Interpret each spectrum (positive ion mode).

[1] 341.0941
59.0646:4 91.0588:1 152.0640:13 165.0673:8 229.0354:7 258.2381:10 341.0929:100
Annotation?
Ion formula probably C19H18O4P+. Observed at 1.6 min.

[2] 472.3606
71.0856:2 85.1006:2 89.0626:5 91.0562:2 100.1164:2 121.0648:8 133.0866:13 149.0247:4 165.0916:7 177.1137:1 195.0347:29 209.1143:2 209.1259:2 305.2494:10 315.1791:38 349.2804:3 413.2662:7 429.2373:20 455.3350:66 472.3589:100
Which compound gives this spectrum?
Losses from the precursor: NH3 to 455.3350. Fragments with one fitting formula: 133.0866 C6H13O3+. Commonly read as 133.0866 (polyethylene glycol unit), though other structures fit. Observed at 1.8 min.

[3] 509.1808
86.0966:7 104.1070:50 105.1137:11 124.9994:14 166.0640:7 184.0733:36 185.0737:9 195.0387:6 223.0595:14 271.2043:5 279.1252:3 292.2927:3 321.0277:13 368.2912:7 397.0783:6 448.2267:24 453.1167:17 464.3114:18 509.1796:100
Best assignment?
Fragments with one fitting formula: 105.1137 C3H13N4+, 104.1070 C5H14NO+, 86.0966 C5H12N+. Commonly read as 104.1070 (choline), though other structures fit. Observed at 2.3 min.

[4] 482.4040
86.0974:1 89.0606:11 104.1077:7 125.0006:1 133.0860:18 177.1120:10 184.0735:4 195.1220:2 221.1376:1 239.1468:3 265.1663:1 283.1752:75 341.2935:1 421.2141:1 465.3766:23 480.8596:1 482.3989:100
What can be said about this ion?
Fragments with one fitting formula: 104.1077 C5H14NO+, 89.0606 C4H9O2+. Observed at 2.1 min.

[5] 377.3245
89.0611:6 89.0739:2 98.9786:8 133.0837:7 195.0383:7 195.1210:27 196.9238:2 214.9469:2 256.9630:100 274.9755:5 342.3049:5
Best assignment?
Ion formula probably C21H45O5+. This ion alone may not settle the call. Observed at 2.2 min.

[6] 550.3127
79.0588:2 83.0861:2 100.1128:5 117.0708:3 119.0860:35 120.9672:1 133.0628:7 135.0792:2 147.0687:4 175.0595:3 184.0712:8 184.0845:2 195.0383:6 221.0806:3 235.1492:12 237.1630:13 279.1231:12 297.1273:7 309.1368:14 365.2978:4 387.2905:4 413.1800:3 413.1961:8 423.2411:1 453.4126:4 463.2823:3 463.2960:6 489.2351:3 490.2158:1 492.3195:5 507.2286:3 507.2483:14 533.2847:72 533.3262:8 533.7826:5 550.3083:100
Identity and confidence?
Fragments with one fitting formula: 119.0860 C9H11+, 100.1128 C6H14N+. Observed at 1.7 min.

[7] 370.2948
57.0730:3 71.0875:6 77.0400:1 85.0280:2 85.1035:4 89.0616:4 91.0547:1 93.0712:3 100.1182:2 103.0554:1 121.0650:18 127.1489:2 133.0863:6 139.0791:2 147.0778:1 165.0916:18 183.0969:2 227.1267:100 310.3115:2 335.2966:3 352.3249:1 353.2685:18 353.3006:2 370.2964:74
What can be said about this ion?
The ion is C21H40NO4+. This scan alone may not settle the call. Observed at 1.7 min.

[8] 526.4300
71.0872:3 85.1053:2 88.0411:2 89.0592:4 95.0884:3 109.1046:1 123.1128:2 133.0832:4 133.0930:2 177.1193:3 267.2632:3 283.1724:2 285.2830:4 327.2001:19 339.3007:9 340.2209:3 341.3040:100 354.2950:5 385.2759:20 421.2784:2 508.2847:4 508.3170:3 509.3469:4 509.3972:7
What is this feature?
Ion formula probably C27H60NO8+. This spectrum alone may not be enough to confirm it. Observed at 1.6 min.

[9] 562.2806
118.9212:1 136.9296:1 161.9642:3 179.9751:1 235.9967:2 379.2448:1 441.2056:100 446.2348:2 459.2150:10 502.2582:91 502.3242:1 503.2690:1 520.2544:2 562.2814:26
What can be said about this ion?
Candidate ion formulas, none certain: C33H40NO7+ 0.10. Observed at 2.3 min.

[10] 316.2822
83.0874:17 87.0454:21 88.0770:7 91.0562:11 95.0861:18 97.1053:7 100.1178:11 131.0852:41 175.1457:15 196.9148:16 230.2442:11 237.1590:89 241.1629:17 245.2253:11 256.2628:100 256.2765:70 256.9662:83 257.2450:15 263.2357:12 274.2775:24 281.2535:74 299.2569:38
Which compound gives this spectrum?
Losses from the precursor: NH3 to 299.2569, C2H4O2 to 256.2628. Fragments with one fitting formula: 95.0861 C7H11+. Observed at 2.1 min.

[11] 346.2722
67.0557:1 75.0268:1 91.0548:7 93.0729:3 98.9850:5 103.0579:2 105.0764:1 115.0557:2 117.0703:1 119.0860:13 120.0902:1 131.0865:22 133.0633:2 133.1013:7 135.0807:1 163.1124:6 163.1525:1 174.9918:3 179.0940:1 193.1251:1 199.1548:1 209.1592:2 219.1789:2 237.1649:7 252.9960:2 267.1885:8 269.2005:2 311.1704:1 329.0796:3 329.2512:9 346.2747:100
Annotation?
Main product ions: 133.1013 C10H13+, 131.0865 C10H11+, 119.0860 C9H11+, 91.0548 C7H7+. Ion formula probably C22H36NO2+. Confidence 0.88. Observed at 1.7 min.

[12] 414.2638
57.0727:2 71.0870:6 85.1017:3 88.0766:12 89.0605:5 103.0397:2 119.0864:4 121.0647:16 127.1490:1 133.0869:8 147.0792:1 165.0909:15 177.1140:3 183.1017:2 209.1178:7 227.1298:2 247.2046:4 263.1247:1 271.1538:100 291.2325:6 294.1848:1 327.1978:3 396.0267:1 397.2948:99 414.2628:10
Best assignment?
Fragments with one fitting formula: 133.0869 C6H13O3+, 88.0766 C4H10NO+. Observed at 1.6 min.

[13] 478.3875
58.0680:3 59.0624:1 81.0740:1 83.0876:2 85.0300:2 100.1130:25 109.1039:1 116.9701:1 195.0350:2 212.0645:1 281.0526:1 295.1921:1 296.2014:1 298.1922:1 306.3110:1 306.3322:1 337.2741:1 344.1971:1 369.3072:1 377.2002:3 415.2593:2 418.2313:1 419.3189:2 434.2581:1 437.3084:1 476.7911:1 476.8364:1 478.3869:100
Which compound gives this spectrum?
Candidate ion formulas, none certain: C29H52NO4+ 0.20. Fragments with one fitting formula: 100.1130 C6H14N+. Observed at 2.3 min.

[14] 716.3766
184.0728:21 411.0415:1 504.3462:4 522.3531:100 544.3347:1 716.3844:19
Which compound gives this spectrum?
Candidate ion formulas, none certain: C42H54NO9+ 0.11. Observed at 1.8 min.

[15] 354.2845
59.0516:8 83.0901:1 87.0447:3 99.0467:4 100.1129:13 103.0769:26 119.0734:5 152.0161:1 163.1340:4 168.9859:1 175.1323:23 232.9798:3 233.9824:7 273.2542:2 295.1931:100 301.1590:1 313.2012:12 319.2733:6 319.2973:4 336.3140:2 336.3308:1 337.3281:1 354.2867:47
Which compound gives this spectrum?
Ion formula probably C17H40NO6+. This spectrum alone may not be enough to confirm it. Observed at 2.3 min.

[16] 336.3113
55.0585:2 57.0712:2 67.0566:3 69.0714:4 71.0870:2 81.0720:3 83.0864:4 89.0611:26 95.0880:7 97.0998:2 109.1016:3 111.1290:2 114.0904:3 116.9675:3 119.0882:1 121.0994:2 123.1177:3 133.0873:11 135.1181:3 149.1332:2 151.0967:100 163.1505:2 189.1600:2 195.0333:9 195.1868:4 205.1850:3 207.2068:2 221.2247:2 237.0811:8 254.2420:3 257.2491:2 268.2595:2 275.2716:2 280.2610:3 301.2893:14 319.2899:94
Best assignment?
Ion formula probably C18H42NO4+. This scan alone may not settle the call. Observed at 2.0 min.

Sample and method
Sample origin: Mus musculus
Study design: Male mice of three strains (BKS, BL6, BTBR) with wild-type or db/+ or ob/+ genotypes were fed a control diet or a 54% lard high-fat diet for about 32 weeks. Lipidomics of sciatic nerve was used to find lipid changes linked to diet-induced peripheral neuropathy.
Run details: genotype: db/+ heterozygote; material: sciatic nerve; treatment: control diet; strain: BKS (C57BLKS/J); method: QTOF positive mode; time: 36 weeks of age
Dataset: Metabolomics Workbench ST000780 - GNPS - High fat diet and sciatic nerves functions
